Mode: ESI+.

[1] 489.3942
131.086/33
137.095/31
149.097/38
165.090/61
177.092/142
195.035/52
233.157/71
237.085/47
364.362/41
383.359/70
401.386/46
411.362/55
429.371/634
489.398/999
Ion formula probably C31H53O4+. A better scan would help confirm this. RT = 5.8 min.
Peak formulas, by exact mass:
- 489.398 precursor
- 429.371 C29H49O2+ (loss of C2H4O2)
- 411.362 C29H47O+ (loss of C2H6O3)
- 177.092 C11H13O2+
- 165.090 C10H13O2+
- 149.097 C10H13O+
- 137.095 C9H13O+
- 131.086 C10H11+

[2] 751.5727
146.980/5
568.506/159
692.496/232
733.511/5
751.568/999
Probably SM 36:2;O2, C41H81N2O6P, as [M+Na]+. RT = 6.2 min.
Peak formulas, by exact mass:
- 751.568 precursor
- 692.496 C38H72NNaO6P+ (loss of C3H9N)

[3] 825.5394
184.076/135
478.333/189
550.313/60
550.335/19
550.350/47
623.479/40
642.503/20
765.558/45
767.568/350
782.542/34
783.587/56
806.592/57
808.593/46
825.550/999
Ion formula probably C44H78N2O10P+. A better scan would help confirm this. RT = 6.3 min.
Peak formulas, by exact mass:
- 825.550 precursor
- 550.350 C27H53NO8P+
- 550.313 C26H49NO9P+
- 184.076 C12H10NO+

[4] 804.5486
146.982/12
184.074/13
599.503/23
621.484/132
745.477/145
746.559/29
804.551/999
Ion C44H80NNaO8P+, likely [M+Na]+ of C44H80NO8P; structure open. RT = 6.1 min.
Peak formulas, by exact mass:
- 804.551 precursor
- 745.477 C41H71NaO8P+ (loss of C3H9N)
- 146.982 C2H5NaO4P+

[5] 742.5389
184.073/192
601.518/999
Ion formula probably C41H77NO8P+. Class: Glycerophospholipids. RT = 6.6 min.
Peak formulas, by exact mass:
- 601.518 C39H69O4+
- 184.073 C5H15NO4P+

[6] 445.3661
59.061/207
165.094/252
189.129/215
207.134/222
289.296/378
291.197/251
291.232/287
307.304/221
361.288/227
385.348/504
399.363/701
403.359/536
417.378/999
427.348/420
Losses from the precursor: C2H2O to 403.359, CH2O2 to 399.363, C2H4O2 to 385.348. Small ions: 59.061 C2H7N2+. RT = 5.9 min

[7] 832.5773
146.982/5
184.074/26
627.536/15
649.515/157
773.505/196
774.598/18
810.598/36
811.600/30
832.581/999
Ion C46H84NNaO8P+, likely [M+Na]+ of C46H84NO8P; structure open. A better scan would help confirm this. RT = 7.0 min.
Peak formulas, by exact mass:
- 832.581 precursor
- 773.505 C43H75NaO8P+ (loss of C3H9N)

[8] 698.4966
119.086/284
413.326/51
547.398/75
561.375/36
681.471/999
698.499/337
Ion formula probably C42H68NO7+. RT = 6.2 min.
Peak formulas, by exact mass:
- 698.499 precursor
- 681.471 C42H65O7+ (loss of NH3)
- 547.398 C33H55O6+
- 413.326 C24H45O5+
- 119.086 C9H11+
Structure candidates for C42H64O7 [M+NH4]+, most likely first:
- 0.14 CCCCCCCCCCCCCCCCCC(=O)OCC(O)C1OC(c2ccc(C)c(C)c2)OC2COC(c3ccc(C)c(C)c3)OC21
- 0.86 something else

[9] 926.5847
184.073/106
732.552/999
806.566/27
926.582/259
Ion formula probably C51H86NNaO10P+. This ion alone may not settle the call. RT = 6.2 min

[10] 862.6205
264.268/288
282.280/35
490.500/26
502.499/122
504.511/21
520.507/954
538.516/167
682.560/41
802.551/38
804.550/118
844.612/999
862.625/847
Tentatively the lipid Hex2Cer 34:1;O2 (C46H87NO13, [M+H]+). RT = 5.9 min.
Peak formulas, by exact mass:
- 862.625 precursor
- 844.612 C46H86NO12+ (loss of H2O)
- 804.550 C42H78NO13+ (loss of C4H10)
- 682.560 C40H76NO7+
- 520.507 C34H66NO2+
- 502.499 C34H64NO+
- 264.268 C18H34N+

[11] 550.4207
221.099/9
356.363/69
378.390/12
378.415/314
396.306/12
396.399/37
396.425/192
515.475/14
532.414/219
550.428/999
The ion is C29H61NO6P+. A better scan would help confirm this. RT = 5.7 min

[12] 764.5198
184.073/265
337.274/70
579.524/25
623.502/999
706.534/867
The ion is C43H75NO8P+. RT = 6.1 min.
Peak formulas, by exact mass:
- 337.274 C21H37O3+
- 184.073 C5H15NO4P+

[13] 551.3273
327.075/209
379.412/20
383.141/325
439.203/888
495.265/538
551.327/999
Tentatively bis(2,4-ditert-butylphenyl) phenyl phosphate, CC(C)(C)c1ccc(OP(=O)(Oc2ccccc2)Oc2ccc(C(C)(C)C)cc2C(C)(C)C)c(C(C)(C)C)c1 (C34H47O4P, [M+H]+). RT = 5.8 min.
Peak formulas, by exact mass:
- 551.327 precursor
- 495.265 C30H40O4P+ (loss of C4H8)
- 439.203 C26H32O4P+
- 383.141 C22H24O4P+
Structure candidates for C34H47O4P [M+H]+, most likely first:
- 0.55 bis(2,4-ditert-butylphenyl) phenyl phosphate, CC(C)(C)c1ccc(OP(=O)(Oc2ccccc2)Oc2ccc(C(C)(C)C)cc2C(C)(C)C)c(C(C)(C)C)c1
- 0.45 something else

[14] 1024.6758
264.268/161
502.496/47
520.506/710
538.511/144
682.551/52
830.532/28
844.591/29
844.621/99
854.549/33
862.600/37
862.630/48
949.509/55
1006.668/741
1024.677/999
[M+H]+ of C52H97NO18; a weak lead is iGb3Cer d18:1/16:0, CCCCCCCCCCCCCC=CC(O)C(COC1OC(CO)C(OC2OC(CO)C(O)C(OC3OC(CO)C(O)C(O)C3O)C2O)C(O)C1O)NC(=O)CCCCCCCCCCCCCCC or something close to it. RT = 5.8 min.
Peak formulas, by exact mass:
- 1024.677 precursor
- 1006.668 C52H96NO17+ (loss of H2O)
- 862.630 C46H88NO13+
- 862.600 C49H84NO11+
- 854.549 C42H80NO16+
- 844.621 C46H86NO12+
- 682.551 C36H76NO10+
- 502.496 C34H64NO+
- 264.268 C18H34N+
Structure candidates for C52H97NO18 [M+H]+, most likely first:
- 0.27 CCCCCCCCCCCCCC=CC(O)C(COC1OC(CO)C(OC2OC(CO)C(OC3OC(CO)C(O)C(O)C3O)C(O)C2O)C(O)C1O)NC(=O)CCCCCCCCCCCCCCC
- 0.07 iGb3Cer d18:1/16:0, CCCCCCCCCCCCCC=CC(O)C(COC1OC(CO)C(OC2OC(CO)C(O)C(OC3OC(CO)C(O)C(O)C3O)C2O)C(O)C1O)NC(=O)CCCCCCCCCCCCCCC
- 0.04 CCCCCCCCCCCCCC=CC(O)C(COC1OC(COC2OC(COC3OC(CO)C(O)C(O)C3O)C(O)C(O)C2O)C(O)C(O)C1O)NC(=O)CCCCCCCCCCCCCCC
- 0.62 something else

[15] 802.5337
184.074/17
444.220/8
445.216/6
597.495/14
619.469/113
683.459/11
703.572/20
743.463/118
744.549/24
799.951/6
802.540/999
Probably PC 36:5, C44H78NO8P, as [M+Na]+. RT = 5.9 min.
Peak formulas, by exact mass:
- 802.540 precursor
- 743.463 C41H69NaO8P+ (loss of C3H9N)

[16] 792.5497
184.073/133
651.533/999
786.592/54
Ion formula probably C45H79NO8P+. RT = 7.0 min

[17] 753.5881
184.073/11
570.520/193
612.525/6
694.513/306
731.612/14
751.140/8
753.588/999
Probably SM 36:1;O2, C41H83N2O6P, as [M+Na]+. RT = 6.7 min.
Peak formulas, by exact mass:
- 753.588 precursor
- 694.513 C38H74NNaO6P+ (loss of C3H9N)

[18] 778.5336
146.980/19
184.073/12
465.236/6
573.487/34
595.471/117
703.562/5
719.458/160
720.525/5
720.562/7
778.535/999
Ion formula probably C42H78NNaO8P+. RT = 5.9 min.
Peak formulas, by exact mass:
- 778.535 precursor
- 719.458 C39H69NaO8P+ (loss of C3H9N)

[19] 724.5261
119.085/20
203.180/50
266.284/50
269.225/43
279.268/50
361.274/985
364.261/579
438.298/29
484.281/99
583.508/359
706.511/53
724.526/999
Tentatively the lipid PE O-36:5 (C41H74NO7P, [M+H]+). RT = 6.7 min.
Peak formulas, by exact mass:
- 724.526 precursor
- 583.508 C39H67O3+
- 484.281 C25H43NO6P+
- 361.274 C23H37O3+
- 279.268 C19H35O+
- 269.225 C20H29+
- 266.284 C18H36N+
- 203.180 C15H23+

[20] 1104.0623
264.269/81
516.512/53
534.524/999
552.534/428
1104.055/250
Ion formula probably C70H139N2O6+. Much of the strong signal is not assigned to this ion. RT = 7.2 min

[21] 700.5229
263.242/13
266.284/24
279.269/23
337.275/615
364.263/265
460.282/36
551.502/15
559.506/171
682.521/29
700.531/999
Tentatively the lipid PE O-34:3 (C39H74NO7P, [M+H]+). RT = 6.8 min.
Peak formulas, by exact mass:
- 700.531 precursor
- 682.521 C39H73NO6P+ (loss of H2O)
- 559.506 C37H67O3+
- 460.282 C23H43NO6P+
- 337.275 C21H37O3+

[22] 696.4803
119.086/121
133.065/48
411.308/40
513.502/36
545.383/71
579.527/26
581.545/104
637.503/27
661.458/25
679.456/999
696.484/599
Losses from the precursor: NH3 to 679.456. Small ions: 119.086 C9H11+. RT = 5.7 min

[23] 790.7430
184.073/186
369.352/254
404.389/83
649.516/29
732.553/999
Ion formula probably C54H96NO2+. Much of the strong signal is not assigned to this ion. RT = 6.1 min

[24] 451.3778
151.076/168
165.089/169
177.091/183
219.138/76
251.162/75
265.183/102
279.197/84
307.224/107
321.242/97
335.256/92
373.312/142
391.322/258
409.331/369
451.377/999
Ion formula probably C28H51O4+. A better scan would help confirm this. RT = 5.7 min.
Peak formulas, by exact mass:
- 451.377 precursor
- 409.331 C25H45O4+ (loss of C3H6)
- 391.322 C25H43O3+ (loss of C3H8O)
- 373.312 C25H41O2+ (loss of C3H10O2)
- 335.256 C21H35O3+
- 321.242 C20H33O3+
- 279.197 C17H27O3+
- 219.138 C14H19O2+
- 177.091 C11H13O2+
- 151.076 C9H11O2+

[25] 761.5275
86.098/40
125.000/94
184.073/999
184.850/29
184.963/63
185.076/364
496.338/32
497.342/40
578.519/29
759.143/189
Tentatively the lipid SM 38:8;O3 (C43H73N2O7P, [M+H]+). A better scan would help confirm this. RT = 6.8 min.
Peak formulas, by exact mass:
- 184.073 C5H15NO4P+
- 125.000 C2H6O4P+

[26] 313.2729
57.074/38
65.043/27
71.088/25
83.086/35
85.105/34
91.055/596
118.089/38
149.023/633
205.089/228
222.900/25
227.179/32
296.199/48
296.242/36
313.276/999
Small ions: 91.055 C7H7+, 83.086 C6H11+. RT = 5.7 min

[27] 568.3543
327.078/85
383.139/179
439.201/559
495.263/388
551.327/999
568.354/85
Ion C34H51NO4P+, likely [M+NH4]+ of C34H47O4P; structure open. RT = 5.8 min.
Peak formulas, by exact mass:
- 568.354 precursor
- 551.327 C34H48O4P+ (loss of NH3)
- 495.263 C30H40O4P+ (loss of C4H11N)
- 439.201 C26H32O4P+
- 383.139 C22H24O4P+
- 327.078 C18H16O4P+
Structure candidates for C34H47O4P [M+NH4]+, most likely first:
- 0.22 bis(2,4-ditert-butylphenyl) phenyl phosphate, CC(C)(C)c1ccc(OP(=O)(Oc2ccccc2)Oc2ccc(C(C)(C)C)cc2C(C)(C)C)c(C(C)(C)C)c1
- 0.12 CC(C)(C)c1ccc(OP(=O)(Oc2ccc(C(C)(C)C)cc2)Oc2ccc(C(C)(C)C)cc2C(C)(C)C)cc1 (in silico)
- 0.66 something else

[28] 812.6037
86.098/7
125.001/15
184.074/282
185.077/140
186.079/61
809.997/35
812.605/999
Tentatively the lipid PC 38:4 (C46H84NO8P, [M+H]+). The selected precursor is its M+2 isotope peak. RT = 6.9 min

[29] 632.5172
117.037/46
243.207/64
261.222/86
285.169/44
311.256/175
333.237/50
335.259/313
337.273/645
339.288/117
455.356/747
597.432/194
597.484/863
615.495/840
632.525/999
Losses from the precursor: NH3 to 615.495, H2O + NH3 to 597.484. RT = 7.1 min

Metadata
Species: Homo sapiens
Study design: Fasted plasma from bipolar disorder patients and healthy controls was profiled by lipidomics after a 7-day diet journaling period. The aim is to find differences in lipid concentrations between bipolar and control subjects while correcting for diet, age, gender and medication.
Method: positive mode QTOF
Clinical group: bipolar disorder (type I)
Material: fasted plasma
Study: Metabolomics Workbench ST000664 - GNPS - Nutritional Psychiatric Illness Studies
